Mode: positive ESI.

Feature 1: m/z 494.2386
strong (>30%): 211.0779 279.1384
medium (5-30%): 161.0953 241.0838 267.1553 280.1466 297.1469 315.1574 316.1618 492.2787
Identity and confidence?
Tentative composition C25H36NO9+. Much of the strong signal is not assigned to this ion. Eluted at 2.8 min.

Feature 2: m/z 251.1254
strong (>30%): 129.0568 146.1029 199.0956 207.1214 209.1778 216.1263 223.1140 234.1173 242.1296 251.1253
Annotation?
Tentative composition C12H20NaO4+. A better scan would help confirm this. Much of the strong signal is not assigned to this ion. Eluted at 2.4 min.

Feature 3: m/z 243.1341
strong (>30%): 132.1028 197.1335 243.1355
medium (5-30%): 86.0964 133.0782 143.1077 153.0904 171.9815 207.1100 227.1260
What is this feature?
Ion formula C11H19N2O4+; adduct and structure open. A better scan would help confirm this. Much of the strong signal is not assigned to this ion. Eluted at 2.5 min.

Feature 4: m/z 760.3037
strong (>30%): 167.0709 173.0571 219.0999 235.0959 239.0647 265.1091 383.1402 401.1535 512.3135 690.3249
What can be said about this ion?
Tentative composition C34H50NO18+. Likely class: Lignan glycosides. (p = 0.90). Eluted at 2.8 min.
Peaks: 167.0709 C9H11O3+; 219.0999 C13H15O3+; 235.0959 C13H15O4+; 383.1402 C29H19O+; 401.1535 C29H21O2+

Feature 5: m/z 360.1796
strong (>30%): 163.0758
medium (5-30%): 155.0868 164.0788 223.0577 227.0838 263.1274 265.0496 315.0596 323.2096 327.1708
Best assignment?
Tentative composition C20H26NO5+. A better scan would help confirm this. Much of the strong signal is not assigned to this ion. Eluted at 2.5 min.

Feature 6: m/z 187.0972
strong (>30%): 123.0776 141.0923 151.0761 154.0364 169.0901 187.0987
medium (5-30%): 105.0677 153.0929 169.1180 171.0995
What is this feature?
Losses from the precursor: 2 H2O to 151.0761, CH2O2 to 141.0923. By mass alone: 141.0923 C8H13O2+. Eluted at 2.5 min.

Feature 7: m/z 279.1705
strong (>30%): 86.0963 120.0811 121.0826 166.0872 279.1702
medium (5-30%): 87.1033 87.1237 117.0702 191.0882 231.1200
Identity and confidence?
Tentatively H-Ile-Phe, CCC(C)C(N)C(=O)NC(Cc1ccccc1)C(=O)O or a related isomer (C15H22N2O3, [M+H]+). Likely class: Carboxylic acids and derivatives. (p = 0.58). Eluted at 2.7 min.
Candidates for C15H22N2O3 [M+H]+, with the chance of each: H-Leu-Phe-OH, CC(C)CC(N)C(=O)NC(Cc1ccccc1)C(=O)O 0.18; H-Ile-Phe, CCC(C)C(N)C(=O)NC(Cc1ccccc1)C(=O)O 0.06; something else 0.76
Peaks: 86.0963 C5H12N+ (C10H11NO3 lost); 117.0702 C9H9+ (C6H14N2O3 lost); 120.0811 C8H10N+ (C7H13NO3 lost); 166.0872 C9H12NO2+ (C6H11NO lost); 279.1702 precursor

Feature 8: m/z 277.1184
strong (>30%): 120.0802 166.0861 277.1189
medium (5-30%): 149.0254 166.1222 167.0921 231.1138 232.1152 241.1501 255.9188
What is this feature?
Ion C14H17N2O4+, likely [M+H]+ of C14H16N2O4; structure open. Likely class: Carboxylic acids and derivatives. (p = 0.81). Eluted at 2.7 min.
Peaks: 120.0802 C8H10N+ (C6H7NO4 lost); 166.0861 C9H12NO2+ (C5H5NO2 lost); 231.1138 C13H15N2O2+ (CH2O2 lost); 277.1189 precursor

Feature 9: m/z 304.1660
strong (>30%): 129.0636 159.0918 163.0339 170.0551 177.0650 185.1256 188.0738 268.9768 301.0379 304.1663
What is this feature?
Tentative composition C16H22N3O3+. A better scan would help confirm this. Much of the strong signal is not assigned to this ion. Eluted at 2.4 min.

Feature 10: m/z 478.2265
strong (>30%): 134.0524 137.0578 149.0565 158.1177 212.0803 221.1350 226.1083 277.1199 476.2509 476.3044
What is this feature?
Tentative composition C21H36NO11+. A better scan would help confirm this. Much of the strong signal is not assigned to this ion. Eluted at 2.7 min.

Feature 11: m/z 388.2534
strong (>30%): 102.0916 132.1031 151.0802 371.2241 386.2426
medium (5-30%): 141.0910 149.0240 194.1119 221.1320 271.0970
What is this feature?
Tentative composition C16H38NO9+. A better scan would help confirm this. Eluted at 2.5 min.

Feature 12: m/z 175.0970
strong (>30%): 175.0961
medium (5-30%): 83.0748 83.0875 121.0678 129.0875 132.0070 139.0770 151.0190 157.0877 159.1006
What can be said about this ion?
Ion C8H15O4+, likely [M+H]+ of C8H14O4; structure open. Eluted at 2.7 min.

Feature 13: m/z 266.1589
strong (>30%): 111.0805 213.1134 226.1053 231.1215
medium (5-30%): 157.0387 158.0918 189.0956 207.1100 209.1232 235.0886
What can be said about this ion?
Tentative composition C11H24NO6+. A better scan would help confirm this. Eluted at 2.7 min.

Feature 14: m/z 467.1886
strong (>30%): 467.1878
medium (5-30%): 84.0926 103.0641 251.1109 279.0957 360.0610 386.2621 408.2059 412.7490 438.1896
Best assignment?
Ion formula C21H32NaO10+; adduct and structure open. This ion alone may not settle the call. Eluted at 2.6 min.

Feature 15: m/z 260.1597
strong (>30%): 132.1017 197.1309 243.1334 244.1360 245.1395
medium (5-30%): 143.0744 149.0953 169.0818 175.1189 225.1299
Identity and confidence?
Tentative composition C11H22N3O4+. Eluted at 2.5 min.

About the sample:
Species: Homo sapiens
Mass spectrometer: maXis
Method: C18 positive ESI, maXis Q-TOF
Time: week 9
Treatment: personal products resumed
Clinical group: healthy
Material: skin swab, Foot
Data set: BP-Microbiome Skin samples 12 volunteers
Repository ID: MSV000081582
